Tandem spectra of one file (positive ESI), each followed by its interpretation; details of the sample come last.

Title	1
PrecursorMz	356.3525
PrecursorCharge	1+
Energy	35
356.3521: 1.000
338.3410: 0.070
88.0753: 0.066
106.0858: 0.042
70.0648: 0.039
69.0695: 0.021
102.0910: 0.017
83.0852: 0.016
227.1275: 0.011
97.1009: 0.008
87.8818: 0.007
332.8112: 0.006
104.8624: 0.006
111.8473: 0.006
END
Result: Likely n-oleyldiethanolamine, CCCCCCCCC=CCCCCCCCCN(CCO)CCO or a close isomer (C22H45NO2, [M+H]+). RT 151 s.
Fragment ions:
356.3521 = C22H46NO2+ (precursor)
338.3410 = C22H44NO+ (H2O lost)
106.0858 = C4H12NO2+
102.0910 = C5H12NO+
97.1009 = C7H13+
88.0753 = C4H10NO+
83.0852 = C6H11+
70.0648 = C4H8N+
69.0695 = C5H9+
Possible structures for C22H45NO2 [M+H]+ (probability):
n-oleyldiethanolamine, CCCCCCCCC=CCCCCCCCCN(CCO)CCO (70%)
none of these (30%)

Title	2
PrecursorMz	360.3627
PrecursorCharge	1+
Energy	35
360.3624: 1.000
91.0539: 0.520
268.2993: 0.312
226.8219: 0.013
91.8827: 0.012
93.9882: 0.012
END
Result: Likely Cetalkonium, CCCCCCCCCCCCCCCC[N+](C)(C)Cc1ccccc1 or a close isomer (C25H46N, [M]+). Class: Benzene and substituted derivatives. RT 151 s.
Fragment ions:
360.3624 = C25H46N+ (precursor)
268.2993 = C18H38N+ (C7H8 lost)
91.0539 = C7H7+
Possible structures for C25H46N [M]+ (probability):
Cetalkonium, CCCCCCCCCCCCCCCC[N+](C)(C)Cc1ccccc1 (29%)
none of these (71%)

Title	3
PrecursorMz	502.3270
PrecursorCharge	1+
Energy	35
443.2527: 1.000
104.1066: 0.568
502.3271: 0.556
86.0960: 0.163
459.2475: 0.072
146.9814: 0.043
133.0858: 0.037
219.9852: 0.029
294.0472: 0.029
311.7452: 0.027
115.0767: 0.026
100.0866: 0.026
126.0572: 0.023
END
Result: C24H50NNaO6P+; most likely C24H50NO6P as [M+Na]+. No structure assigned. Class: Glycerophospholipids. RT 151 s.
Fragment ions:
502.3271 = C24H50NNaO6P+ (precursor)
443.2527 = C21H41NaO6P+ (C3H9N lost)
146.9814 = C2H5NaO4P+
104.1066 = C5H14NO+
86.0960 = C5H12N+

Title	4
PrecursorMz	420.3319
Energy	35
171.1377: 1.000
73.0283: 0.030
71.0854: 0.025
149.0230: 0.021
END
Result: Tentatively Triethylene glycol bis(2-ethylhexanoate), CCCCC(CC)C(=O)OCCOCCOCCOC(=O)C(CC)CCCC (C22H42O6, [M+NH4]+). RT 152 s.
Fragment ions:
171.1377 = C10H19O2+
Possible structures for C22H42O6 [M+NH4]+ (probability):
Triethylene glycol bis(2-ethylhexanoate), CCCCC(CC)C(=O)OCCOCCOCCOC(=O)C(CC)CCCC (60%)
none of these (40%)

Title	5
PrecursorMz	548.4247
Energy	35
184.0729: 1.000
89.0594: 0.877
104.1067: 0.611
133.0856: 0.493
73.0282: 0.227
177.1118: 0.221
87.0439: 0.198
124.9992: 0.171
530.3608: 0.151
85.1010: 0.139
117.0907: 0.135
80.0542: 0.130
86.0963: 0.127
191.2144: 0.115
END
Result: Small ions: 117.0907 C6H13O2+, 104.1067 C5H14NO+, 89.0594 C4H9O2+, 87.0439 C4H7O2+, 86.0963 C5H12N+, 85.1010 C6H13+, 73.0282 C3H5O2+. Formula: undetermined. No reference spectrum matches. The spectrum may be mixed. RT 152 s.

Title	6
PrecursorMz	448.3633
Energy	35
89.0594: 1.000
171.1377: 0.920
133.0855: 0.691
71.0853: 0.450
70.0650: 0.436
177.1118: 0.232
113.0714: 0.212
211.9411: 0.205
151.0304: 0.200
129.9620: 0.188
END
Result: Formula candidates: C24H50NO6+ 0.58. If C24H50NO6+: fragment formulas: 171.1377 C10H19O2+, 71.0853 C5H11+. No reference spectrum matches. RT 153 s.

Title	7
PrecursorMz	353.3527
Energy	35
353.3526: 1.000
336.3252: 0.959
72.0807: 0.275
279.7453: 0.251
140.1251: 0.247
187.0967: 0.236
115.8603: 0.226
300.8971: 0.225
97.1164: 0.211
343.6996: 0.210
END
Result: Tentative composition C22H45N2O+. RT 153 s.

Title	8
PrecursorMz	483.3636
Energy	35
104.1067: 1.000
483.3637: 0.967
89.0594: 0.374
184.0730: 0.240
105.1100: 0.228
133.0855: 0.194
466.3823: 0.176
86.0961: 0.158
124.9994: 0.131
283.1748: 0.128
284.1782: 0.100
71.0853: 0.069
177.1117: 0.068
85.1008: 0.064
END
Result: Probably LPC O-16:0, C24H52NO6P, as [M+H]+. The selected precursor is its M+1 isotope peak. The spectrum may be mixed. RT 154 s.

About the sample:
Species: Homo sapiens
Acquired on: Obitrap ID-X Tribrid
Time: 2-10 days (fresh, pre-placement)
Method: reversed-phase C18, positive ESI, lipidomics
Clinical group: deceased body donor
Decomposition stage: Fresh
Material: tibial bone
Data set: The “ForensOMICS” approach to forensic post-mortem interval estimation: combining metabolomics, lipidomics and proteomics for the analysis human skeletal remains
